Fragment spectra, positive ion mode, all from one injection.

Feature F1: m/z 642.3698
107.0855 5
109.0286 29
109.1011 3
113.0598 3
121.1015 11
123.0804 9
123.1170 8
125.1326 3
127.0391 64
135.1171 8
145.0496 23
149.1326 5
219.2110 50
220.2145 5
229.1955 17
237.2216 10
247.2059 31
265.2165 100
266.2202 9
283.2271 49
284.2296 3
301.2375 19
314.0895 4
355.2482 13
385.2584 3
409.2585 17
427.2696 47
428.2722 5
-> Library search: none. Formula: undetermined. Fragments with one fitting formula: 145.0496 C6H9O4+, 135.1171 C10H15+, 127.0391 C6H7O3+, 123.1170 C9H15+, 123.0804 C8H11O+, 121.1015 C9H13+, 109.0286 C6H5O2+. Observed at 7.1 min.

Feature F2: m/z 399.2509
101.0598 2
101.0962 13 C6H13O+
107.0857 4
109.0650 2
109.1011 6 C8H13+
111.0804 5 C7H11O+
113.0599 4 C6H9O2+
123.0417 4
123.0806 12 C8H11O+
123.1168 4
124.9998 3
135.1169 4
139.0754 4 C8H11O2+
141.0909 3
143.0106 15 C2H8O5P+
149.1327 3
153.0910 2
169.0863 3
193.0835 3
197.0787 4
199.0732 100 C6H16O5P+
201.1234 5
209.0788 5
225.0880 3
296.2953 30
299.1624 24 C12H28O6P+ loss of C6H12O
357.1484 3
399.2520 3 C18H40O7P+ precursor
-> [M+H]+ of C18H39O7P, probably Tri(butoxyethyl)phosphate, CCCCOCCOP(=O)(OCCOCCCC)OCCOCCCC. Class: Organic phosphoric acids and derivatives. Estimated probability 0.89. Observed at 7.5 min.
Candidates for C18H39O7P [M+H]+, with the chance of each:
  Tri(butoxyethyl)phosphate, CCCCOCCOP(=O)(OCCOCCCC)OCCOCCCC 0.89
  other 0.11

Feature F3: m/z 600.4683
131.0705 3
133.0860 100 C6H13O3+
177.1124 29 C8H17O4+
221.1387 4 C10H21O5+
283.1751 2
327.2013 3
371.2281 4
415.2542 12 C18H39O10+ loss of C12H27N
-> [M+NH4]+ of C30H62O10; probably Polidocanol, CCCCCCCCCCCCOCCOCCOCCOCCOCCOCCOCCOCCOCCO or a near isomer. Class: Organooxygen compounds. Estimated probability 0.76. Observed at 7.8 min.
Candidates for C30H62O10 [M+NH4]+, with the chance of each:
  Polidocanol, CCCCCCCCCCCCOCCOCCOCCOCCOCCOCCOCCOCCOCCO 0.76
  other 0.24

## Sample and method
Organism: Rhodococcus sp. OK302
MS platform: Q Exactive
Extract: methanol-water (1:1)
Medium: R2A
Method: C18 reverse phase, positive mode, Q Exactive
Material: culture supernatant
Strain: Rhodococcus sp. OK302
Data set: Populus trees 153 microbial isolates
